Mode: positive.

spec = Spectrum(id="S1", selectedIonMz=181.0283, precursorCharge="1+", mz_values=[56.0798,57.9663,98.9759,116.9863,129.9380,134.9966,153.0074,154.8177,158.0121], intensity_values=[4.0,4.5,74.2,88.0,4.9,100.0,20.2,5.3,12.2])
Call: Reads as calcium adduct ion (CaC6H9N2O2+). Retention time: 1.5 min.

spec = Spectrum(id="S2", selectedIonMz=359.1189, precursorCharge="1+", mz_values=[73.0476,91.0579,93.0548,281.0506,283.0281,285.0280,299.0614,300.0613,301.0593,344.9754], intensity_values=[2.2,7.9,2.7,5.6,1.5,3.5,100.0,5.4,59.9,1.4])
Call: Likely siloxane background ion. Retention time: 1.6 min.

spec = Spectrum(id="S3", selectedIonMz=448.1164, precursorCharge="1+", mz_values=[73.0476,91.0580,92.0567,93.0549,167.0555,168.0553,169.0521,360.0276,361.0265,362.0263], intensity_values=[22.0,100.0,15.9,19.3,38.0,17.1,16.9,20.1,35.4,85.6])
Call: Likely metal adduct ion. Retention time: 1.6 min.

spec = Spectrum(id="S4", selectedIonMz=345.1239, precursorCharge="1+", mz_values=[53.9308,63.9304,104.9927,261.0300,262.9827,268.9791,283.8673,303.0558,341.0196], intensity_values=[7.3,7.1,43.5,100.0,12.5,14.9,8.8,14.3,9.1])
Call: Candidate ion formulas, none certain: C18H18FN2O4+ (42% of fragment height). The spectrum may be mixed. Retention time: 1.3 min.

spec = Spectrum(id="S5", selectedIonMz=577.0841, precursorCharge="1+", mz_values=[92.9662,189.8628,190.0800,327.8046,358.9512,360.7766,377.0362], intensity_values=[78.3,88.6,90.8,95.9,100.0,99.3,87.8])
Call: Likely inorganic or metal-containing ion. Retention time: 1.5 min.

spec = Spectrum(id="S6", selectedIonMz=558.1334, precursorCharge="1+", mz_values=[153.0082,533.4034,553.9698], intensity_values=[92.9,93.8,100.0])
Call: Best ion formula, uncertain: C21H28N5O9S2+. Retention time: 1.6 min.

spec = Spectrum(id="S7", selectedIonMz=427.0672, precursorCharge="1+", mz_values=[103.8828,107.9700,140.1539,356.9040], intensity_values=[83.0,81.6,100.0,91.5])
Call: Likely inorganic or metal-containing ion. Retention time: 1.3 min.

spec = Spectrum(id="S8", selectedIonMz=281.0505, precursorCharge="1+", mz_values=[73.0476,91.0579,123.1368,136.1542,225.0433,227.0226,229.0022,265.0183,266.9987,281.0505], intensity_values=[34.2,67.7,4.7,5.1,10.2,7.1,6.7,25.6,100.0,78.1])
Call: Likely siloxane background ion. Retention time: 1.5 min.

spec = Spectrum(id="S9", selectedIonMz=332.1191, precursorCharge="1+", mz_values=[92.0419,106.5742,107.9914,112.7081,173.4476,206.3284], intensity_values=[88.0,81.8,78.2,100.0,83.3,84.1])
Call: Likely siloxane background ion. This scan alone may not settle the call. Retention time: 1.4 min.

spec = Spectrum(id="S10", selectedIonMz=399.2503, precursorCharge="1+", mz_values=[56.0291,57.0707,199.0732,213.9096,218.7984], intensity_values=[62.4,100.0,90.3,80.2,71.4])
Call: [M+H]+ of C18H39O7P; best candidate, uncertain: Tri(butoxyethyl)phosphate, CCCCOCCOP(=O)(OCCOCCCC)OCCOCCCC. Much of the strong signal is not assigned to this ion. Retention time: 1.5 min.

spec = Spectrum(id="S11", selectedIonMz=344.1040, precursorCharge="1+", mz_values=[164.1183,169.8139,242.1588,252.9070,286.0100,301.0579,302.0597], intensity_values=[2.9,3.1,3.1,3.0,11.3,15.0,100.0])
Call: Candidate ion formulas, none certain: C18H19NO4P+ (41% of fragment height). Retention time: 1.6 min.

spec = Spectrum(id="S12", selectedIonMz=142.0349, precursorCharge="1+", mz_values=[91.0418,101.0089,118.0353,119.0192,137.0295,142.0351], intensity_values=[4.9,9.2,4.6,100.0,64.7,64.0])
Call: Reads as magnesium adduct ion (MgC4H8NO3+). Retention time: 1.5 min.

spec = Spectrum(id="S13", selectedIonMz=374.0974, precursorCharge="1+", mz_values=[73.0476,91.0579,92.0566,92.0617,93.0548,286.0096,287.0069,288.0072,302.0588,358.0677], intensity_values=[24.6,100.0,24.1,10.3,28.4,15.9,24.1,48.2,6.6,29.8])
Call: Candidate ion formulas, none certain: C15H18F2N3O4S+ (56% of fragment height). Top candidate: [M+H]+ of C15H17F2N3O4S. Under C15H18F2N3O4S+: fragments: 358.0677 C14H14F2N3O4S+, 286.0096 C10H6F2N3O3S+, 93.0548 C3H9O3+, 91.0579 C4H11S+. Retention time: 1.6 min.

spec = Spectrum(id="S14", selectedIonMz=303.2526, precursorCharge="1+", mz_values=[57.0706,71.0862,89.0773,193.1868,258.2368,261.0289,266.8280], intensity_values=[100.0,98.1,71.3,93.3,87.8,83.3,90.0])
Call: Best ion formula, uncertain: C17H35O4+. Much of the strong signal is not assigned to this ion. The spectrum may be mixed. Retention time: 1.5 min.

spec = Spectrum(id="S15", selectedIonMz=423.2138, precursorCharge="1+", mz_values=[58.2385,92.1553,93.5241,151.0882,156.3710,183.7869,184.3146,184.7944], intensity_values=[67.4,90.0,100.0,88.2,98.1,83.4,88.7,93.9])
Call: Best ion formula, uncertain: C24H32NaO5+. This ion alone may not settle the call. Much of the strong signal is not assigned to this ion. Retention time: 1.4 min.

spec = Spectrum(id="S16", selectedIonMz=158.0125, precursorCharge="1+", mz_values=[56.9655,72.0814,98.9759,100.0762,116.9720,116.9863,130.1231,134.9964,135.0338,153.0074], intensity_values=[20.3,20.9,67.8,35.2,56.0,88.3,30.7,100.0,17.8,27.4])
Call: Likely inorganic or metal-containing ion. The spectrum may be mixed. Retention time: 1.4 min.

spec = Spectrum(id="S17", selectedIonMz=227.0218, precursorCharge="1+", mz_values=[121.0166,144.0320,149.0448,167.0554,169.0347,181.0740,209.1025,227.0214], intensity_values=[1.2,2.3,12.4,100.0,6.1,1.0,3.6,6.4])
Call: Likely siloxane background ion. Retention time: 1.6 min.

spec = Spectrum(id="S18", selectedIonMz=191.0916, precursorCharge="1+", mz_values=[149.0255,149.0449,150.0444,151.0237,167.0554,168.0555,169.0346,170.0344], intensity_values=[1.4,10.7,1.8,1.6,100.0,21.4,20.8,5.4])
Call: Likely siloxane background ion. Retention time: 1.5 min.

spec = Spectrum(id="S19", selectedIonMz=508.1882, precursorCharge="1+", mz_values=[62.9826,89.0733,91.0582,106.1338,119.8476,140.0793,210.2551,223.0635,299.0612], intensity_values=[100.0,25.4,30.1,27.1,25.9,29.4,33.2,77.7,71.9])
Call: Likely siloxane background ion. Retention time: 1.5 min.

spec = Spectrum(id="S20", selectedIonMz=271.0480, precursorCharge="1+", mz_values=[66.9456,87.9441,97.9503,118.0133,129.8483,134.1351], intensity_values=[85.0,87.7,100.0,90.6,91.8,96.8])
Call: Likely inorganic or metal-containing ion. Retention time: 1.4 min.

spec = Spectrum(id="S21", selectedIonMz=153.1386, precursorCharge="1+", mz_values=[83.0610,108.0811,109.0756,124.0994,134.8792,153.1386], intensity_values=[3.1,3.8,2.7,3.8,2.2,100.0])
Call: Best ion formula, uncertain: C9H17N2+. Retention time: 1.5 min.
Peak formulas, by exact mass: 153.1386 = C9H17N2+ (precursor) | 109.0756 = C6H9N2+ | 108.0811 = C7H10N+ | 83.0610 = C4H7N2+

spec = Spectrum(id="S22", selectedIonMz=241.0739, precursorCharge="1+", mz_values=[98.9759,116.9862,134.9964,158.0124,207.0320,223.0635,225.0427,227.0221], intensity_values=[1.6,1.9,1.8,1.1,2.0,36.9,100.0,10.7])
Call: Likely siloxane background ion. Retention time: 1.6 min.

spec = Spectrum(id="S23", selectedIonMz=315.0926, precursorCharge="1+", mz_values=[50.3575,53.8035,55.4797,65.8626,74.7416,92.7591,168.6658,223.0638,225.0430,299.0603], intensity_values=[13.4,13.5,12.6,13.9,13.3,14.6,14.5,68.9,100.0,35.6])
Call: Likely siloxane background ion. Retention time: 1.3 min.

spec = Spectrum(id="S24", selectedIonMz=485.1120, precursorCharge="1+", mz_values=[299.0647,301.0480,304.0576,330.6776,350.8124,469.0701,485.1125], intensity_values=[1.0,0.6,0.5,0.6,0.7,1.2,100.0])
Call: Best ion formula, uncertain: C23H21F3N2NaO3S+. This ion alone may not settle the call. Retention time: 1.5 min.

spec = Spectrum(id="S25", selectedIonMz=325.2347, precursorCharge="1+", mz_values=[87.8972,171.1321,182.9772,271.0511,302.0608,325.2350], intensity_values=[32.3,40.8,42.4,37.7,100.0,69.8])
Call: Best ion formula, uncertain: C17H34NaO4+. This ion alone may not settle the call. Much of the strong signal is not assigned to this ion. Retention time: 1.5 min.

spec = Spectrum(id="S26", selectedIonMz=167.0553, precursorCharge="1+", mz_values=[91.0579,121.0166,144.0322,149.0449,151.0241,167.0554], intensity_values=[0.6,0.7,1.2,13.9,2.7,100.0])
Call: Ion C5H11O6+, likely [M+H]+ of C5H10O6; structure open. Retention time: 1.6 min.
Possible structures for C5H10O6 [M+H]+ (probability): Xylonic acid, O=C(O)C(O)C(O)C(O)CO (0.44) | Xylan,Birch, OC1OC(O)C(O)C(O)C1O (0.04) | something else (0.52)
Peak formulas, by exact mass: 167.0554 = C5H11O6+ (precursor) | 151.0241 = C4H7O6+ | 149.0449 = C5H9O5+

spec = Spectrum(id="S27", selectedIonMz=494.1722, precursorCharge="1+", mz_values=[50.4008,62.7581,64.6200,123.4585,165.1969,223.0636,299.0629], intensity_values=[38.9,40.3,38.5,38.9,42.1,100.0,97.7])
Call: Likely siloxane background ion. This scan alone may not settle the call. Retention time: 1.6 min.

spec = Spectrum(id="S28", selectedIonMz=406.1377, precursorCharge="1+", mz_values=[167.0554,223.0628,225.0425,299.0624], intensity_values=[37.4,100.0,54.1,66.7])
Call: Likely siloxane background ion. Retention time: 1.6 min.

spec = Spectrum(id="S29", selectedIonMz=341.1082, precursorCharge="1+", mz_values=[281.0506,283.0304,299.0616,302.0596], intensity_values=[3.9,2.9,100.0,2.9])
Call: Likely siloxane background ion. Retention time: 1.6 min.

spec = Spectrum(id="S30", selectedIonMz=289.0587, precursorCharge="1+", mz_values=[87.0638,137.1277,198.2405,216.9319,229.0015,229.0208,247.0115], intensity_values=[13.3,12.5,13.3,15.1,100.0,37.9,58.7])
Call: Best ion formula, uncertain: C11H14ClN2O5+. This scan alone may not settle the call. Retention time: 1.6 min.
Peak formulas, by exact mass: 247.0115 = C8H8ClN2O5+ | 229.0015 = C8H6ClN2O4+

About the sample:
Organism: Homo sapiens
MS platform: Thermo Scientific Q Exactive Orbitrap
Method: lipidomics positive mode
Treatment: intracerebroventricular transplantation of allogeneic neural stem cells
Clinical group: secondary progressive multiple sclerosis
Time: run-in end (before transplantation)
Material: cerebrospinal fluid
Sample: time group: REND
Study: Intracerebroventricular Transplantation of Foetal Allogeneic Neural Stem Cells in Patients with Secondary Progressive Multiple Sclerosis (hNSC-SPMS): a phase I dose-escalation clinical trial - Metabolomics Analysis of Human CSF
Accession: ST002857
